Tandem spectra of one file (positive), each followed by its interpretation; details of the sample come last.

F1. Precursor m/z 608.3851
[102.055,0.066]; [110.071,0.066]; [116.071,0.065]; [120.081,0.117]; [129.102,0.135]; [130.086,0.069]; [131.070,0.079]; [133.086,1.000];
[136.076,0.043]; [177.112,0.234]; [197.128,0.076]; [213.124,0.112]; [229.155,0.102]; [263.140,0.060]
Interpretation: [M+NH4]+ of C26H54O14, probably HO-PEG13-OH, OCCOCCOCCOCCOCCOCCOCCOCCOCCOCCOCCOCCOCCO. Class: Organooxygen compounds. Estimated probability 0.89. It comes off at 179 s.
Possible structures for C26H54O14 [M+NH4]+ (probability): HO-PEG13-OH, OCCOCCOCCOCCOCCOCCOCCOCCOCCOCCOCCOCCOCCO: 0.89; other: 0.11
Peaks: 131.070 C6H11O3+; 133.086 C6H13O3+ (*CCOCCOCCO); 177.112 C8H17O4+ (*CCOCCOCCOCCO)

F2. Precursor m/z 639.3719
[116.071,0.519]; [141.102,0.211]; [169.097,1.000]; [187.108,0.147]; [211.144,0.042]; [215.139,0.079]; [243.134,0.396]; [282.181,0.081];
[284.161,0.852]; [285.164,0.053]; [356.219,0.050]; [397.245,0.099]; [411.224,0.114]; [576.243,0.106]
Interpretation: Best ion formula, uncertain: C30H51N6O9+. Estimated probability 0.62. It comes off at 186 s.
Peaks: 116.071 C5H10NO2+; 141.102 C7H13N2O+; 169.097 C8H13N2O2+; 187.108 C8H15N2O3+; 211.144 C11H19N2O2+; 215.139 C10H19N2O3+; 282.181 C14H24N3O3+; 284.161 C13H22N3O4+; 356.219 C17H30N3O5+; 411.224 C19H31N4O6+

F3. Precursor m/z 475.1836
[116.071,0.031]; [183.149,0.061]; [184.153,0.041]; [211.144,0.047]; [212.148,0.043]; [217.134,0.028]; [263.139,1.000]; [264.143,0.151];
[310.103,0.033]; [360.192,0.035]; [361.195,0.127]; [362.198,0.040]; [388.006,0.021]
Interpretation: Best ion formula, uncertain: C22H27N4O8+. Estimated probability 0.81. It comes off at 188 s.
Peaks: 183.149 C10H19N2O+; 211.144 C11H19N2O2+; 263.139 C14H19N2O3+

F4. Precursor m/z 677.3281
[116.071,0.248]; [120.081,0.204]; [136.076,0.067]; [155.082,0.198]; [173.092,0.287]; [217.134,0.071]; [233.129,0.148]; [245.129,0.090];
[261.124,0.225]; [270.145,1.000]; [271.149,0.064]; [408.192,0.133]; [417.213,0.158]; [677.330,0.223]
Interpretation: [M+H]+ of C35H44N6O8; probably NC(Cc1ccc(O)cc1)C(=O)N1CCCC1C(=O)NC(Cc1ccccc1)C(=O)N1CCCC1C(=O)NCC(=O)N1CCCC1C(=O)O or a near isomer. Class: Carboxylic acids and derivatives. Estimated probability 0.72. It comes off at 188 s.
Possible structures for C35H44N6O8 [M+H]+ (probability): NC(Cc1ccc(O)cc1)C(=O)N1CCCC1C(=O)NC(Cc1ccccc1)C(=O)N1CCCC1C(=O)NCC(=O)N1CCCC1C(=O)O: 0.72; other: 0.28
Peaks: 116.071 C5H10NO2+; 120.081 C8H10N+; 136.076 C8H10NO+; 155.082 C7H11N2O2+; 173.092 C7H13N2O3+; 217.134 C13H17N2O+; 233.129 C13H17N2O2+; 245.129 C14H17N2O2+; 261.124 C14H17N2O3+; 270.145 C12H20N3O4+; 408.192 C23H26N3O4+; 417.213 C21H29N4O5+; 677.330 C35H45N6O8+ precursor

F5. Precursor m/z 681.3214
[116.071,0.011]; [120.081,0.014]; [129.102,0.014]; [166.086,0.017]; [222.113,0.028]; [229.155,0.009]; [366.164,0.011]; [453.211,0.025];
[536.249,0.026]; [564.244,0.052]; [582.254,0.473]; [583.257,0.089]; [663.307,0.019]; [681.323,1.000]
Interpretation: C32H46N6NaO9+; most likely C32H46N6O9 as [M+Na]+. No structure assigned. Estimated probability 0.84. It comes off at 190 s.
Peaks: 222.113 C12H16NO3+; 681.323 C32H46N6NaO9+ precursor

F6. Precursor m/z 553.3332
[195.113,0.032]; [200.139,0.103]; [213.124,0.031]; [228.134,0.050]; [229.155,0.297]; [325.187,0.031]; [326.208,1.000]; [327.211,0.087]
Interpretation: C26H45N6O7+; most likely C26H44N6O7 as [M+H]+. No structure assigned. Class: Polypeptides. Estimated probability 0.88. It comes off at 192 s.
Possible structures for C26H44N6O7 [M+H]+ (probability): CCC(C)C(NC(=O)C(N)CC(N)=O)C(=O)N1CCCC1C(=O)N1CCCC1C(=O)NC(CC(C)C)C(=O)O: 0.47; other: 0.53
Peaks: 200.139 C9H18N3O2+; 228.134 C10H18N3O3+; 229.155 C11H21N2O3+; 326.208 C16H28N3O4+

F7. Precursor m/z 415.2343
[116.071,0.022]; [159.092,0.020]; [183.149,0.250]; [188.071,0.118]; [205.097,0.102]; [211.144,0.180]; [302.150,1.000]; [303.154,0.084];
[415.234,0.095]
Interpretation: Tentatively CCC(C)C(N)C(=O)N1CCCC1C(=O)NC(Cc1c[nH]c2ccccc12)C(=O)O or a related isomer (C22H30N4O4, [M+H]+). Class: Carboxylic acids and derivatives. Estimated probability 0.52. It comes off at 193 s.
Possible structures for C22H30N4O4 [M+H]+ (probability): CC(C)CC(N)C(=O)N1CCCC1C(=O)NC(Cc1c[nH]c2ccccc12)C(=O)O: 0.11; CCC(C)C(N)C(=O)N1CCCC1C(=O)NC(Cc1c[nH]c2ccccc12)C(=O)O: 0.06; other: 0.83
Peaks: 183.149 C10H19N2O+; 188.071 C11H10NO2+; 205.097 C11H13N2O2+; 211.144 C11H19N2O2+; 302.150 C16H20N3O3+; 415.234 C22H31N4O4+ precursor

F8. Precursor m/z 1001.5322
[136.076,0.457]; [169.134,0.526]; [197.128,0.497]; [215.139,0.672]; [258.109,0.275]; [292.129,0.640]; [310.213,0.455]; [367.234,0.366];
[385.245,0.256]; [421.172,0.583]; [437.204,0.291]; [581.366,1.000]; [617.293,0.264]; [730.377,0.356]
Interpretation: Tentatively CC(C)CC(NC(=O)C(NC(=O)C1CCCN1C(=O)C(CCC(=O)O)NC(=O)C(CCC(N)=O)NC(=O)C(N)Cc1ccc(O)cc1)C(C)C)C(=O)NCC(=O)N1CCCC1C(=O)NC(C(=O)O)C(C)C or a related isomer (C47H72N10O14, [M+H]+). Estimated probability 0.50. It comes off at 195 s.
Possible structures for C47H72N10O14 [M+H]+ (probability): CC(C)CC(NC(=O)C(NC(=O)C1CCCN1C(=O)C(CCC(=O)O)NC(=O)C(CCC(N)=O)NC(=O)C(N)Cc1ccc(O)cc1)C(C)C)C(=O)NCC(=O)N1CCCC1C(=O)NC(C(=O)O)C(C)C: 0.37; other: 0.63
Peaks: 136.076 C8H10NO+; 169.134 C9H17N2O+; 197.128 C10H17N2O2+; 215.139 C10H19N2O3+; 310.213 C16H28N3O3+

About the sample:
Source: Streptomyces sp.
Acquired on: Q Exactive
Preparation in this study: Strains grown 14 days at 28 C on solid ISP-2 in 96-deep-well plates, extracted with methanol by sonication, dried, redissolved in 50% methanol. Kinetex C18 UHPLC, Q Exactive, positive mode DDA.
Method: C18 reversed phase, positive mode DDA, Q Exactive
Medium: ISP-2 agar
Extract: methanol
Time: 14 days
Material: culture extract
Data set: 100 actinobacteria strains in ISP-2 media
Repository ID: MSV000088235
